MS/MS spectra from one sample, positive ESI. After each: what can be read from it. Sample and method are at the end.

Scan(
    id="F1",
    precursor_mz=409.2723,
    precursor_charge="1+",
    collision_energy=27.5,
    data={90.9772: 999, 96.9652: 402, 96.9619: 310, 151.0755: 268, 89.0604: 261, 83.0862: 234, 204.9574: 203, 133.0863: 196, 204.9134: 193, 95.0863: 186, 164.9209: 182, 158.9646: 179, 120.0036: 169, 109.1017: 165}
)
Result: Ion formula C22H42KO4+; adduct and structure open. Another ion of the same compound would help confirm this. Some main peaks are unassigned, so the spectrum may be mixed. Eluted at 5.8 min.

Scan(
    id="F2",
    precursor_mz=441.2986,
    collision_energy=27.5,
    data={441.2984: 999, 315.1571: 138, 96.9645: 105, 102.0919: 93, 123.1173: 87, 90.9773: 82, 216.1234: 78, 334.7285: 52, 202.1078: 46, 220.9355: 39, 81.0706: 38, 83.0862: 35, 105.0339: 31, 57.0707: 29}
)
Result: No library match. No confident formula. Small ions: 123.1173 C9H15+, 102.0919 C5H12NO+, 83.0862 C6H11+, 81.0706 C6H9+. Eluted at 5.8 min.

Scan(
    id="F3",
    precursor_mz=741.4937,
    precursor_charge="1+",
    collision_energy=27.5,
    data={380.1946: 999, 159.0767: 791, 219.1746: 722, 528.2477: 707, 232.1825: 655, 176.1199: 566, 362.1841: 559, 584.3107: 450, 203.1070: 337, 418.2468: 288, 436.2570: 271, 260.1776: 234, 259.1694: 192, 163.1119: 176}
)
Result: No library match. No confident formula. Small ions: 163.1119 C11H15O+, 159.0767 C6H11N2O3+. Eluted at 5.8 min.

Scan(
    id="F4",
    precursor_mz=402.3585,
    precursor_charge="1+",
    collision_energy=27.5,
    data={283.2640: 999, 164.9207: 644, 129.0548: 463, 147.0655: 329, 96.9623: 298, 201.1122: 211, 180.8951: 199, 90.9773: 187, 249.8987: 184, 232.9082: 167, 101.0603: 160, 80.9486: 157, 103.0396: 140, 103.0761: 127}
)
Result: Tentative composition C23H48NO4+. Confidence 0.69. Eluted at 5.8 min.
Peak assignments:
  101.0603: C5H9O2+
  103.0396: C4H7O3+
  103.0761: C5H11O2+
  129.0548: C6H9O3+
  147.0655: C6H11O4+
  201.1122: C10H17O4+
  283.2640: C18H35O2+

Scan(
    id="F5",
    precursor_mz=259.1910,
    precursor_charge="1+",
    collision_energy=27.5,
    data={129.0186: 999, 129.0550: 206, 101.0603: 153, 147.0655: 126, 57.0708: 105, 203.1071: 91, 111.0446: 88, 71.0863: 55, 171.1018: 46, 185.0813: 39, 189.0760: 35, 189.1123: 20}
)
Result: Ion C14H27O4+, likely [M+H]+ of C14H26O4; structure open. The spectrum may be mixed. Eluted at 5.8 min.

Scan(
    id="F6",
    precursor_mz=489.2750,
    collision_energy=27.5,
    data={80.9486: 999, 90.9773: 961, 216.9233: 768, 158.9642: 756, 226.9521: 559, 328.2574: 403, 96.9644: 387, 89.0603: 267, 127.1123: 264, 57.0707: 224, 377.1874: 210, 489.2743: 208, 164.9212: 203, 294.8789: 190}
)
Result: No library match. No confident formula. Small ions: 127.1123 C8H15O+, 89.0603 C4H9O2+. Eluted at 5.8 min.

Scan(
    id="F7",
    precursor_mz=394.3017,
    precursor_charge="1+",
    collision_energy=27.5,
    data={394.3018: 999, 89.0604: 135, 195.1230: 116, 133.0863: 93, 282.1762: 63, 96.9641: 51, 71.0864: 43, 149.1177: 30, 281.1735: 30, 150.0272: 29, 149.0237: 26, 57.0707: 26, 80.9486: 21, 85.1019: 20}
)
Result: Tentatively Di(2-ethylhexyl) adipate, CCCCC(CC)COC(=O)CCCCC(=O)OCC(CC)CCCC (C22H42O4, [M+Na]+). Likely class: Fatty Acyls. The selected precursor is its M+1 isotope peak. Confidence 0.63. Eluted at 5.8 min.

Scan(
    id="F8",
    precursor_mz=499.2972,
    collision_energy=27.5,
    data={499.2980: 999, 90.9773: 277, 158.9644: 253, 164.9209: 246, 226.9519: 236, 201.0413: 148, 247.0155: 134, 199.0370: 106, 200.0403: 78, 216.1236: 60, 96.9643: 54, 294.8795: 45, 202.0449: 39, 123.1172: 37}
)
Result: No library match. No confident formula. Small ions: 123.1172 C9H15+. Eluted at 5.8 min.

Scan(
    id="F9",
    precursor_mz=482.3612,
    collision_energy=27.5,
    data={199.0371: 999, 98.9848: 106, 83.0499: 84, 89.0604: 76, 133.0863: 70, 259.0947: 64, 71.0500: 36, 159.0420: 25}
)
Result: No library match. Ranked ion formulas (unconfirmed): C24H53NO6P+ (77% of fragment height); C29H49NNaO3+ (74% of fragment height). If right, neutral C24H52NO6P, [M+H]+. If C24H53NO6P+: fragments: 199.0371 C5H12O6P+, 98.9848 H4O4P+, 83.0499 C5H7O+. Eluted at 5.8 min.

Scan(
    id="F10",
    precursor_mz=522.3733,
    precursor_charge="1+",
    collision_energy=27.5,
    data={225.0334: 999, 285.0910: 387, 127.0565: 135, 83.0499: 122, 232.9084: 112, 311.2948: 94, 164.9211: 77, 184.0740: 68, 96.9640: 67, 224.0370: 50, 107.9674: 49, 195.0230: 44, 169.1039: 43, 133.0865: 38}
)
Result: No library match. Ranked ion formulas (unconfirmed): C29H52N3O3S+ (55% of fragment height). Small ions: 83.0499 C5H7O+. Eluted at 5.9 min.

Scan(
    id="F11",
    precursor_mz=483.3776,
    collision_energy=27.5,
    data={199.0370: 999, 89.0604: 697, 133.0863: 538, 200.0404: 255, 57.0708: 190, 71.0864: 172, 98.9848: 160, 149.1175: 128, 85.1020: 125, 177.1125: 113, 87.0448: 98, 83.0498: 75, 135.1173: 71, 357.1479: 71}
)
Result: Likely multiply charged ion. Another ion of the same compound would help confirm this. Confidence 0.90. Eluted at 5.9 min.

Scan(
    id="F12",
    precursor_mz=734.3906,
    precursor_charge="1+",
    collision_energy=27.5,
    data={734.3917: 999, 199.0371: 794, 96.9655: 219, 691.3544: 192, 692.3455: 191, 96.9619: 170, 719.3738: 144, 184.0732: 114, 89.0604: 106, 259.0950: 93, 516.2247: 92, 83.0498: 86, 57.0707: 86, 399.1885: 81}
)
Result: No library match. No confident formula. Precursor loses C3H6 to 692.3455. Small ions: 89.0604 C4H9O2+, 83.0498 C5H7O+. Eluted at 5.9 min.

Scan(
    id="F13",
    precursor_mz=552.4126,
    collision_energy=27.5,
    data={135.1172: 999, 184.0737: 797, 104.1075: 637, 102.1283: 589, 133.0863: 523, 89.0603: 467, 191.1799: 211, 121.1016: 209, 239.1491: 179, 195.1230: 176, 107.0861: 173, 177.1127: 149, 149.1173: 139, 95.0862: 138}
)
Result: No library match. No confident formula. Small ions: 149.1173 C7H17O3+, 135.1172 C10H15+, 133.0863 C6H13O3+, 121.1016 C9H13+, 107.0861 C8H11+, 104.1075 C5H14NO+, 102.1283 C6H16N+, 95.0862 C7H11+, 89.0603 C4H9O2+. Eluted at 5.9 min.

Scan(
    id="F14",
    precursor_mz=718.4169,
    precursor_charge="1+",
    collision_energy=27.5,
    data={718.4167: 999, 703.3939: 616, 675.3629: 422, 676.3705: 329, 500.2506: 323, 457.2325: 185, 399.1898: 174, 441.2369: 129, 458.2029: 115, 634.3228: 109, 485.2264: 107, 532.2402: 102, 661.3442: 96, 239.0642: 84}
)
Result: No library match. Ranked ion formulas (unconfirmed): C39H60NO11+ (91% of fragment height). If C39H60NO11+: fragments: 676.3705 C36H54NO11+, 634.3228 C33H48NO11+, 500.2506 C24H38NO10+, 458.2029 C21H32NO10+. Precursor loses C3H6 to 676.3705. Eluted at 5.9 min.

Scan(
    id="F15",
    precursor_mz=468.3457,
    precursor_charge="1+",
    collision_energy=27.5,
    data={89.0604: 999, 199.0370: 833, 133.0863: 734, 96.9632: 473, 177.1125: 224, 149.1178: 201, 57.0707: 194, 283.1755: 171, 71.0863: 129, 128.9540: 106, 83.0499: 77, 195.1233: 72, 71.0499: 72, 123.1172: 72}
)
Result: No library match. Ranked ion formulas (unconfirmed): C23H51NO6P+ (72% of fragment height). If right, neutral C23H50NO6P, [M+H]+. If C23H51NO6P+: peaks explained: 199.0370 C5H12O6P+, 149.1178 C7H17O3+, 123.1172 C9H15+, 83.0499 C5H7O+, 71.0863 C5H11+, 71.0499 C4H7O+, 57.0707 C4H9+. Eluted at 5.9 min.

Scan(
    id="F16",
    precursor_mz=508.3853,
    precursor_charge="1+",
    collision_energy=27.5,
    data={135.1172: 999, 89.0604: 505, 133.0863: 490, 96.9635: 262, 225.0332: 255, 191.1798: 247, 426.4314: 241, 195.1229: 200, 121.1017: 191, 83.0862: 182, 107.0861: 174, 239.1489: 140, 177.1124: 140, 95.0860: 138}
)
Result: Ion C26H54NO8+, likely [M+NH4]+ of C26H50O8; structure open. Confidence 0.75. Eluted at 5.9 min.
Peak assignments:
  83.0862: C6H11+
  89.0604: C4H9O2+
  95.0860: C7H11+
  107.0861: C8H11+
  121.1017: C9H13+
  133.0863: C6H13O3+
  135.1172: C10H15+
  177.1124: C8H17O4+
  191.1798: C14H23+
  195.1229: C8H19O5+
  239.1489: C10H23O6+

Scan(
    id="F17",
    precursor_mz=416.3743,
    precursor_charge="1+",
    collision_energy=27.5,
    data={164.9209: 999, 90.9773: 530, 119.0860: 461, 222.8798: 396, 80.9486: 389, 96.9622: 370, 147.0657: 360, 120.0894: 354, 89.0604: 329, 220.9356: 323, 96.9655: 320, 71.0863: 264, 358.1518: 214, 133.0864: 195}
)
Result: Tentative composition C24H50NO4+. Some main peaks are unassigned, so the spectrum may be mixed. Eluted at 5.9 min.

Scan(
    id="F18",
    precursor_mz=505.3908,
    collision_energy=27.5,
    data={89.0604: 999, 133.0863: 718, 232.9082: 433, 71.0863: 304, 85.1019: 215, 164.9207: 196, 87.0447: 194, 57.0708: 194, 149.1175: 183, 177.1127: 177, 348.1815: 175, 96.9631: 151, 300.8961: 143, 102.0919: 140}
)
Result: Likely multiply charged ion. Another ion of the same compound would help confirm this. Confidence 0.90. Eluted at 5.9 min.

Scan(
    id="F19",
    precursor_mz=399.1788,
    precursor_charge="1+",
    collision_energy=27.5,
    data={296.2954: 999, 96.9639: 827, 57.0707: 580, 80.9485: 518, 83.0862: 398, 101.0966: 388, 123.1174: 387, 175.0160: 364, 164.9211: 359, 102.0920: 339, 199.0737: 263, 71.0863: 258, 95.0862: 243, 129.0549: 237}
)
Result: Ion formula C18H32KO7+; adduct and structure open. Another ion of the same compound would help confirm this. Eluted at 6.0 min.

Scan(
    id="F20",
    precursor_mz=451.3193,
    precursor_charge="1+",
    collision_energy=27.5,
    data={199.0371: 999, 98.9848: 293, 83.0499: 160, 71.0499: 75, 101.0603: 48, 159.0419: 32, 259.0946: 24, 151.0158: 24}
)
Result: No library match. Ranked ion formulas (unconfirmed): C23H48O6P+ (86% of fragment height). If right, neutral C23H47O6P, [M+H]+. If C23H48O6P+: peaks explained: 199.0371 C5H12O6P+, 101.0603 C5H9O2+, 98.9848 H4O4P+, 83.0499 C5H7O+, 71.0499 C4H7O+. Eluted at 6.0 min.

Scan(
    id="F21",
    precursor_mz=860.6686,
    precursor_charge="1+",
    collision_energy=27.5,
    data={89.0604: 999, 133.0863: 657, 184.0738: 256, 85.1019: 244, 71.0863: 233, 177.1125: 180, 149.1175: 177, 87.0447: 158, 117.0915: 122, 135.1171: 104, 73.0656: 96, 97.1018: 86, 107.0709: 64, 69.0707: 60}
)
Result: [M+NH4]+ of C44H90O14; a weak lead is CCCCCCCCCCCCCCCCCCOCCOCCOCCOCCOCCOCCOCCOCCOCCOCCOCCOCCOCCO or something close to it. Confidence 0.51. Eluted at 6.0 min.
Ranked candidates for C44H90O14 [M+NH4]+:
  CCCCCCCCCCCCCCCCCCOCCOCCOCCOCCOCCOCCOCCOCCOCCOCCOCCOCCOCCO (51%)
  none of these (49%)
Peak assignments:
  69.0707: C5H9+
  71.0863: C5H11+
  73.0656: C4H9O+
  85.1019: C6H13+
  87.0447: C4H7O2+
  89.0604: C4H9O2+
  97.1018: C7H13+
  107.0709: C4H11O3+
  117.0915: C6H13O2+
  133.0863: C6H13O3+
  135.1171: C10H15+
  149.1175: C7H17O3+
  177.1125: C8H17O4+
  184.0738: C9H12O4+•

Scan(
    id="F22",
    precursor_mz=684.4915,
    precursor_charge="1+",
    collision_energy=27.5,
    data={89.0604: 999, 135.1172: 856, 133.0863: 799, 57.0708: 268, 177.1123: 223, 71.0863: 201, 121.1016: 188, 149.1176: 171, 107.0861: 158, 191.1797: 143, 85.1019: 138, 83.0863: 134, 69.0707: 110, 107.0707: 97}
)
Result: Tentative composition C34H70NO12+. Confidence 0.70. Eluted at 6.0 min.
Ranked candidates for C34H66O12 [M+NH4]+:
  CC(C)CC(C)(C#CC(C)(CC(C)C)OCCOCCOCCOCCOCCO)OCCOCCOCCOCCOCCO (35%)
  none of these (65%)
Peak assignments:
  57.0708: C4H9+
  69.0707: C5H9+
  71.0863: C5H11+
  83.0863: C6H11+
  85.1019: C6H13+
  89.0604: C4H9O2+
  107.0707: C4H11O3+
  107.0861: C8H11+
  121.1016: C9H13+
  133.0863: C6H13O3+
  135.1172: C10H15+
  149.1176: C7H17O3+
  177.1123: C8H17O4+
  191.1797: C14H23+

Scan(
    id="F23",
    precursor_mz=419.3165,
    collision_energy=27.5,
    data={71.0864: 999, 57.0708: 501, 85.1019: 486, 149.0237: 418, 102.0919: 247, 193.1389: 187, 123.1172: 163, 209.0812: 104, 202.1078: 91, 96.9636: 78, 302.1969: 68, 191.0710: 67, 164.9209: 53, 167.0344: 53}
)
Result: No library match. No confident formula. Small ions: 123.1172 C9H15+, 102.0919 C5H12NO+, 85.1019 C6H13+. Eluted at 6.0 min.

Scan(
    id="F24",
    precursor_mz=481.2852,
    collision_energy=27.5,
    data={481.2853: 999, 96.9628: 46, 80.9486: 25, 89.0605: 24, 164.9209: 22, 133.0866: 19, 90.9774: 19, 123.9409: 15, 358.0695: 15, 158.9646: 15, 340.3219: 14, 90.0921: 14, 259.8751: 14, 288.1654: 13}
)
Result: Tentative composition C28H43NaO3P+. Another ion of the same compound would help confirm this. Eluted at 6.0 min.

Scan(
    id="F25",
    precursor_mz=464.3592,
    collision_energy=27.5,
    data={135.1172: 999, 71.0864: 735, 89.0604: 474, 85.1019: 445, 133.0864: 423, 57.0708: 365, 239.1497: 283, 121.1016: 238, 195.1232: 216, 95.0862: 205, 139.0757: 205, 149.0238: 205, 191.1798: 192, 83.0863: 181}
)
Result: Tentative composition C24H50NO7+. The call may need more than this one scan. Confidence 0.81. The spectrum may be mixed. Eluted at 6.0 min.
Ranked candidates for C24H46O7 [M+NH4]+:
  Tetraethylene glycol di(2-ethylhexanoate), CCCCC(CC)C(=O)OCCOCCOCCOCCOC(=O)C(CC)CCCC (48%)
  2-[2-[2-(2-octanoyloxyethoxy)ethoxy]ethoxy]ethyl octanoate, CCCCCCCC(=O)OCCOCCOCCOCCOC(=O)CCCCCCC (3%)
  none of these (49%)
Peak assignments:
  57.0708: C4H9+
  71.0864: C5H11+
  83.0863: C6H11+
  85.1019: C6H13+
  95.0862: C7H11+
  121.1016: C9H13+
  135.1172: C10H15+
  139.0757: C8H11O2+
  149.0238: C8H5O3+
  191.1798: C14H23+
  195.1232: C8H19O5+
  239.1497: C10H23O6+

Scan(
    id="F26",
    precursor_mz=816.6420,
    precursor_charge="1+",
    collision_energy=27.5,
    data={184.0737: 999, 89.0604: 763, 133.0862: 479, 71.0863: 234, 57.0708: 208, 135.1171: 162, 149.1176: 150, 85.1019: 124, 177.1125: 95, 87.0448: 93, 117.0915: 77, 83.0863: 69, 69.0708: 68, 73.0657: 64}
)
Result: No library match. No confident formula. Small ions: 149.1176 C7H17O3+, 135.1171 C10H15+, 133.0862 C6H13O3+, 117.0915 C6H13O2+, 89.0604 C4H9O2+, 87.0448 C4H7O2+, 85.1019 C6H13+, 83.0863 C6H11+. Eluted at 6.0 min.

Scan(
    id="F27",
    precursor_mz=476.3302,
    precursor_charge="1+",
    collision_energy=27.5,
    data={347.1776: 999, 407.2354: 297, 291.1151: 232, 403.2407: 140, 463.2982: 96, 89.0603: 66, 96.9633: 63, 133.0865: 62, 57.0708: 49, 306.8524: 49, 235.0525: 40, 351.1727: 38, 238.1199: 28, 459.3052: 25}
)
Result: Tentatively bis(2,4-ditert-butylphenyl) hydrogen phosphite, CC(C)(C)c1ccc(OP(O)Oc2ccc(C(C)(C)C)cc2C(C)(C)C)c(C(C)(C)C)c1 (C28H43O3P, [M+NH4]+). Confidence 0.56. Eluted at 6.1 min.
Ranked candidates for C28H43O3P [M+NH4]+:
  bis(2,4-ditert-butylphenyl) hydrogen phosphite, CC(C)(C)c1ccc(OP(O)Oc2ccc(C(C)(C)C)cc2C(C)(C)C)c(C(C)(C)C)c1 (56%)
  none of these (44%)
Peak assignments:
  57.0708: C4H9+
  291.1151: C16H20O3P+
  347.1776: C20H28O3P+
  403.2407: C24H36O3P+ loss of C4H11N

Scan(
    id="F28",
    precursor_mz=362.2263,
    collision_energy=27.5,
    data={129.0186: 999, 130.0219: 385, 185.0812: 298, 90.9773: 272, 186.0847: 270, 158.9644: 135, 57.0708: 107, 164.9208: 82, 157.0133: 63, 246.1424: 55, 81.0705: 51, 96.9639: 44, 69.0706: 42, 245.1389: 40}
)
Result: [M+H]+ of C18H32O7, probably Tributyl citrate, CCCCOC(=O)CC(O)(CC(=O)OCCCC)C(=O)OCCCC. The selected precursor is its M+1 isotope peak. Confidence 0.77. Eluted at 6.1 min.

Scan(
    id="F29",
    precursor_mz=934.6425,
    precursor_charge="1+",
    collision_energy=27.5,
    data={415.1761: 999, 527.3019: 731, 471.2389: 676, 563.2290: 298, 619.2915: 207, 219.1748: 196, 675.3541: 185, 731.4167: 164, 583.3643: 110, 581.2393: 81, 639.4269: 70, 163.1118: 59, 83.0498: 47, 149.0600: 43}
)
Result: Tentatively CC(C)(C)c1cc(CCC(=O)OCC(CO)(COC(=O)CCc2cc(C(C)(C)C)c(O)c(C(C)(C)C)c2)COC(=O)CCc2cc(C(C)(C)C)c(O)c(C(C)(C)C)c2)cc(C(C)(C)C)c1O (C56H84O10, [M+NH4]+). Confidence 0.70. Eluted at 6.1 min.
Ranked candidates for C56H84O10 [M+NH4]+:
  CC(C)(C)c1cc(CCC(=O)OCC(CO)(COC(=O)CCc2cc(C(C)(C)C)c(O)c(C(C)(C)C)c2)COC(=O)CCc2cc(C(C)(C)C)c(O)c(C(C)(C)C)c2)cc(C(C)(C)C)c1O (70%)
  none of these (30%)
Peak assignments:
  83.0498: C5H7O+
  149.0600: C9H9O2+
  163.1118: C11H15O+
  219.1748: C15H23O+
  415.1761: C23H27O7+
  471.2389: C27H35O7+
  527.3019: C31H43O7+
  581.2393: C32H37O10+
  583.3643: C35H51O7+
  639.4269: C39H59O7+

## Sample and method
Species: Homo sapiens
Acquired on: Thermo Q Exactive Orbitrap
This injection: extract: acetonitrile phase (polar lipids); clinical group: healthy; material: adipose tissue; extraction phase: ACN; sample source: Abdominal WAT; chromatography: Reversed phase; Thermo Accucore C18 (150 x 2.1mm,2.6um)
Study: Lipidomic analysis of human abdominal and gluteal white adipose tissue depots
